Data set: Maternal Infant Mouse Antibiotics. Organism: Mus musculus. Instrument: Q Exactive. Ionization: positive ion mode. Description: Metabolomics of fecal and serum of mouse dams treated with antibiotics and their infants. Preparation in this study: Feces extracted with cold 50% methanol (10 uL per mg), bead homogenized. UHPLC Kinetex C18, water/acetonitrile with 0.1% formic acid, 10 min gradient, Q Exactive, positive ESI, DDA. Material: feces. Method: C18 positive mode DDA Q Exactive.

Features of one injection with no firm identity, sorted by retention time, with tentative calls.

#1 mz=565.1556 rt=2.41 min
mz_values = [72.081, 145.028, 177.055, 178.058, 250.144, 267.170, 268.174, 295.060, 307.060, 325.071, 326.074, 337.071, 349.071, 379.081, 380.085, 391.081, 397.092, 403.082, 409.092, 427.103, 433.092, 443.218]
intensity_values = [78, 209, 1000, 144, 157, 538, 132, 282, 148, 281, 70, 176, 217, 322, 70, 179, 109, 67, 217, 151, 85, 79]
assignment = ["", "C9H5O2+", "C10H9O3+", "", "", "", "", "C17H11O5+", "C18H11O5+", "C18H13O6+", "", "C19H13O6+", "", "", "", "", "C21H17O8+", "C23H15O7+", "", "C22H19O9+", "C24H17O8+", ""]
Identity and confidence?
Ion C26H29O14+, likely [M+H]+ of C26H28O14; structure open. (p = 0.84).
Structure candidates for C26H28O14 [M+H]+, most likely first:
- Schaftoside, O=c1cc(-c2ccc(O)cc2)oc2c(C3OCC(O)C(O)C3O)c(O)c(C3OC(CO)C(O)C(O)C3O)c(O)c12, p=0.28
- Isoschaftoside, O=c1cc(-c2ccc(O)cc2)oc2c(C3OC(CO)C(O)C(O)C3O)c(O)c(C3OCC(O)C(O)C3O)c(O)c12, p=0.13
- other, p=0.59

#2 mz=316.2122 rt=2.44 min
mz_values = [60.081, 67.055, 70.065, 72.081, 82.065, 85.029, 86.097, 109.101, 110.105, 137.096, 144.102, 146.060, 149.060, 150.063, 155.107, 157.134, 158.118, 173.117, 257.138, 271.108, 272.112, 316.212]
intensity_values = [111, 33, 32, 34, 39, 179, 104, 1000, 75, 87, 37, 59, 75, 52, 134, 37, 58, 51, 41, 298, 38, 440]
assignment = ["C3H10N+", "", "", "", "", "C4H5O2+", "C5H12N+", "C8H13+", "", "C9H13O+", "", "C9H8NO+", "C9H9O2+", "", "C9H15O2+", "", "C8H16NO2+", "C9H17O3+", "C13H21O5+", "", "", "C16H30NO5+ precursor"]
What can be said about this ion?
Tentatively the lipid CAR 9:1;O (C16H29NO5, [M+H]+). (p = 0.59)

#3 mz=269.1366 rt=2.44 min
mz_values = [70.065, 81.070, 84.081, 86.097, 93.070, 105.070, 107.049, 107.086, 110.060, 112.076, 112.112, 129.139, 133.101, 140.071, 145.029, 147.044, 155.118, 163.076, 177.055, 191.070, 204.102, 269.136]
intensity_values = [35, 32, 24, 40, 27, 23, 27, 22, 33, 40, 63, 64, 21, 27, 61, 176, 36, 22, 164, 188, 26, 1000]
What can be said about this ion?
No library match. No confident formula. Low-mass fragments fit 133.101 C10H13+, 129.139 C7H17N2+, 112.112 C7H14N+, 112.076 C6H10NO+, 110.060 C6H8NO+, 107.086 C8H11+, 107.049 C7H7O+, 105.070 C8H9+, 93.070 C7H9+, 86.097 C5H12N+, 84.081 C5H10N+, 81.070 C6H9+, 70.065 C4H8N+.

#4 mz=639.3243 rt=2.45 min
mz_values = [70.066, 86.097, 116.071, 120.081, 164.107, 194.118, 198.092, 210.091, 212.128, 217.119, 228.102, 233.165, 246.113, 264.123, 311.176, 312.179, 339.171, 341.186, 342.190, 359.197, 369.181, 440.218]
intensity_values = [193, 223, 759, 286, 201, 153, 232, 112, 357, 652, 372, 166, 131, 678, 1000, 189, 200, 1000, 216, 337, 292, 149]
assignment = ["C4H8N+", "C5H12N+", "C5H10NO2+", "C8H10N+", "C10H14NO+", "C11H16NO2+", "C13H12NO+", "C14H12NO+", "C11H18NO3+", "C9H17N2O4+", "C14H14NO2+", "C14H21N2O+", "C14H16NO3+", "C14H18NO4+", "C19H23N2O2+", "", "C20H23N2O3+", "C20H25N2O3+", "", "C20H27N2O4+", "C21H25N2O4+", ""]
Annotation?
Ion C30H47N4O11+, likely [M+H]+ of C30H46N4O11; structure open. (p = 0.90).
Structure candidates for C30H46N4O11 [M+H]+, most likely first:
- CC(C)CC(NC(=O)C(Cc1ccccc1)NCC(=O)C(O)C(O)C(O)CO)C(=O)NC(C(=O)N1CCCC1C(=O)O)C(C)O (in silico), p=0.11
- other, p=0.89

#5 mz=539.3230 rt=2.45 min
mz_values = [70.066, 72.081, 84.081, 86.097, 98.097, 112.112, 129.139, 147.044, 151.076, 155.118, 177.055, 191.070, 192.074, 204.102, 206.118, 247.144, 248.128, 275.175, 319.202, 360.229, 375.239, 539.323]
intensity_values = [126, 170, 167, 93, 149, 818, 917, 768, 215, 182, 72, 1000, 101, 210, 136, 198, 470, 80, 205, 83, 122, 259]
assignment = ["C4H8N+", "C4H10N+", "C5H10N+", "C5H12N+", "C6H12N+", "C7H14N+", "C7H17N2+", "C9H7O2+", "C9H11O2+", "C8H15N2O+", "C10H9O3+", "C11H11O3+", "", "C12H14NO2+", "C12H16NO2+", "C14H19N2O2+", "C14H18NO3+", "C16H23N2O2+", "C18H27N2O3+", "C20H30N3O3+", "C20H31N4O3+", "C30H43N4O5+ precursor"]
What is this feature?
Ion C30H43N4O5+, likely [M+H]+ of C30H42N4O5; structure open. (p = 0.81).
Structure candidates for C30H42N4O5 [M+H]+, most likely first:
- COc1ccc(C=CC(=O)N2CCCCNCCCNC(c3ccc(O)cc3)CC(=O)NCCC2)cc1OC (in silico), p=0.11
- other, p=0.89

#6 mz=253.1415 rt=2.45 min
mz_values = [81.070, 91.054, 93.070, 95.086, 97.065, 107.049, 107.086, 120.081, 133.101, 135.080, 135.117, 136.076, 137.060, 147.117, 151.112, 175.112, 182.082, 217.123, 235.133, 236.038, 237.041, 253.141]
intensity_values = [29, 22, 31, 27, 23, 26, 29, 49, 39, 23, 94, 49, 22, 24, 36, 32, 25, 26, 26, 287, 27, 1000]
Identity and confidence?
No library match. No confident formula. Low-mass fragments fit 120.081 C8H10N+, 97.065 C6H9O+, 95.086 C7H11+, 81.070 C6H9+.

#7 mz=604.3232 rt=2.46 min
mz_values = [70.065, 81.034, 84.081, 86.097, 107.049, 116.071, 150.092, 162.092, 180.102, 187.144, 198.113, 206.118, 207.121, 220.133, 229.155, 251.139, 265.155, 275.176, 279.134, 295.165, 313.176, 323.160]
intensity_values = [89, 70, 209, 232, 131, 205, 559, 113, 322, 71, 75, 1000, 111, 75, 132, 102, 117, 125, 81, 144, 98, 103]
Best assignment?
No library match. Tentative formulas, best first: C31H46N3O9+ 0.42. Low-mass fragments fit 150.092 C9H12NO+, 116.071 C5H10NO2+, 107.049 C7H7O+, 86.097 C5H12N+, 84.081 C5H10N+, 81.034 C5H5O+, 70.065 C4H8N+.

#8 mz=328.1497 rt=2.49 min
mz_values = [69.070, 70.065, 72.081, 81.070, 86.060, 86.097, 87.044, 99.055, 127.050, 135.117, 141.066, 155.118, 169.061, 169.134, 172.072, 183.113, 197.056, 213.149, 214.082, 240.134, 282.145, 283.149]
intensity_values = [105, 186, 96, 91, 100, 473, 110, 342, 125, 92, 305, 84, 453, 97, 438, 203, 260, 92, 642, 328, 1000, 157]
assignment = ["C5H9+", "C4H8N+", "C4H10N+", "C6H9+", "C4H8NO+", "C5H12N+", "C4H7O2+", "C4H7N2O+", "C5H7N2O2+", "C10H15+", "C6H9N2O2+", "C8H15N2O+", "C7H9N2O3+", "C9H17N2O+", "C6H10N3O3+", "C9H15N2O2+", "C8H9N2O4+", "C12H21O3+", "C8H12N3O4+", "C11H18N3O3+", "C13H20N3O4+", ""]
Annotation?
Ion C14H22N3O6+, likely [M+H]+ of C14H21N3O6; structure open. (p = 0.79)

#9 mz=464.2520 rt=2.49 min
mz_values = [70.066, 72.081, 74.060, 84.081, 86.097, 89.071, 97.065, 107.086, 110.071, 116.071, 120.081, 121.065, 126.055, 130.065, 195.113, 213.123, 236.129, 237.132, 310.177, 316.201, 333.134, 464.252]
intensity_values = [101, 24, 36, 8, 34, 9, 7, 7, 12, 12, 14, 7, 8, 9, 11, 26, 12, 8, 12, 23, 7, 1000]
assignment = ["C4H8N+", "C4H10N+", "C3H8NO+", "C5H10N+", "C5H12N+", "C3H9N2O+", "C6H9O+", "C8H11+", "C5H8N3+", "C5H10NO2+", "C8H10N+", "C8H9O+", "C6H8NO2+", "C9H8N+", "C10H15N2O2+", "C10H17N2O3+", "C13H18NO3+", "", "C15H24N3O4+", "C16H27N3NaO2+", "", "C25H35N3NaO4+ precursor"]
Best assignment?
Best ion formula, uncertain: C25H35N3NaO4+. Another ion of the same compound would help confirm this. (p = 0.57)

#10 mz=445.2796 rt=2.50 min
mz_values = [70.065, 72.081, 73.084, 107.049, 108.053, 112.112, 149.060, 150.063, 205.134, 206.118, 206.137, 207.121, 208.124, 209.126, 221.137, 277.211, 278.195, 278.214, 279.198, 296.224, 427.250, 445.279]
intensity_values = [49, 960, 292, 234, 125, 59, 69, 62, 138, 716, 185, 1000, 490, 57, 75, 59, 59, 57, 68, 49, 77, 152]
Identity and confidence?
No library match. No confident formula. Low-mass fragments fit 112.112 C7H14N+, 107.049 C7H7O+, 72.081 C4H10N+.

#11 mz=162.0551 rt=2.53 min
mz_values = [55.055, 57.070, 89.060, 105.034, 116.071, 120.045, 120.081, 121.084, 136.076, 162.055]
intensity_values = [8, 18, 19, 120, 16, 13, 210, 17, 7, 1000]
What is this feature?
Ion formula C9H8NO2+; adduct and structure open.

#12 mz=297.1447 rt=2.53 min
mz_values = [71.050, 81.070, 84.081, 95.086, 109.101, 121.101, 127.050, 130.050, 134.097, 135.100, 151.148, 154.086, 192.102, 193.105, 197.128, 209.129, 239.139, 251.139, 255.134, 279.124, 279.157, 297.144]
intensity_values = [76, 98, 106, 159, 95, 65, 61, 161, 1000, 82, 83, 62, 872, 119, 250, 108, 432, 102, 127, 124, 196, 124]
assignment = ["C4H7O+", "C6H9+", "C5H10N+", "C7H11+", "C8H13+", "", "C5H7N2O2+", "C5H8NO3+", "C9H12N+", "", "C11H19+", "C8H12NO2+", "C11H14NO2+", "", "C10H17N2O2+", "C11H17N2O2+", "C12H19N2O3+", "C13H19N2O3+", "C12H19N2O4+", "", "", "C14H21N2O5+ precursor"]
Best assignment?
Ion C14H21N2O5+, likely [M+H]+ of C14H20N2O5; structure open. Class: Carboxylic acids and derivatives. A better scan would help confirm this. (p = 0.90).
Structure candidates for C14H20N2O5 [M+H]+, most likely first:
- CC(=O)NC(CCCCn1cccc1C(=O)CO)C(=O)O (in silico), p=0.10
- CC(=O)NC(CCCCn1c(C=O)ccc1CO)C(=O)O (in silico), p=0.03
- other, p=0.87

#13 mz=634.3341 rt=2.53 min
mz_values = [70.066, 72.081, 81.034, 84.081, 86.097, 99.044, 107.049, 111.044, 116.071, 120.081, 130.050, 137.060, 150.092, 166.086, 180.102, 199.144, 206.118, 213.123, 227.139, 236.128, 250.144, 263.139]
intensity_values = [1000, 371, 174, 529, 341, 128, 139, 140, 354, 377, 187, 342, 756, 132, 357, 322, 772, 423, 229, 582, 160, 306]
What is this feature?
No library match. Tentative formulas, best first: C32H48N3O10+ 0.33. Low-mass fragments fit 150.092 C9H12NO+, 137.060 C8H9O2+, 130.050 C5H8NO3+, 120.081 C8H10N+, 116.071 C5H10NO2+, 111.044 C6H7O2+, 107.049 C7H7O+, 99.044 C5H7O2+, 86.097 C5H12N+, 84.081 C5H10N+, 81.034 C5H5O+, 72.081 C4H10N+, 70.066 C4H8N+.

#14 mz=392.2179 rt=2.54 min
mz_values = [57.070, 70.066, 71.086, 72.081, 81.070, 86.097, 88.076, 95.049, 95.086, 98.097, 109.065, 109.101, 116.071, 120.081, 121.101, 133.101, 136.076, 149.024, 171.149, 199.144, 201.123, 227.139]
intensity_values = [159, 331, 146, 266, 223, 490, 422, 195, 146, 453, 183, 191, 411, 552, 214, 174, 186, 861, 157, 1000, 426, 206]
assignment = ["C4H9+", "C4H8N+", "C5H11+", "C4H10N+", "C6H9+", "C5H12N+", "C4H10NO+", "C6H7O+", "C7H11+", "C6H12N+", "C7H9O+", "C8H13+", "C5H10NO2+", "C8H10N+", "", "C10H13+", "C8H10NO+", "C8H5O3+", "C9H19N2O+", "C10H19N2O2+", "C9H17N2O3+", "C11H19N2O3+"]
What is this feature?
Best ion formula, uncertain: C20H30N3O5+. (p = 0.56)

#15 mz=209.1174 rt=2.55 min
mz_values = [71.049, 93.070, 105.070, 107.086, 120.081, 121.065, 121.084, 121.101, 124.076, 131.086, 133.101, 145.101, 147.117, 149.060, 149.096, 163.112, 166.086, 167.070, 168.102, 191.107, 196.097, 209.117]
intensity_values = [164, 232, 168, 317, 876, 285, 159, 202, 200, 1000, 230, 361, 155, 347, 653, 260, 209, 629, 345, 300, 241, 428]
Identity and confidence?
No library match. No confident formula. Mass differences fit H2O to 191.107, C3H6 to 167.070, C2H4O2 to 149.096, CH2O2 + H2O to 145.101. Low-mass fragments fit 168.102 C9H14NO2+, 166.086 C9H12NO2+, 163.112 C11H15O+, 149.096 C10H13O+, 147.117 C11H15+, 145.101 C11H13+, 133.101 C10H13+, 131.086 C10H11+, 121.065 C8H9O+, 107.086 C8H11+, 105.070 C8H9+, 93.070 C7H9+, 71.049 C4H7O+.
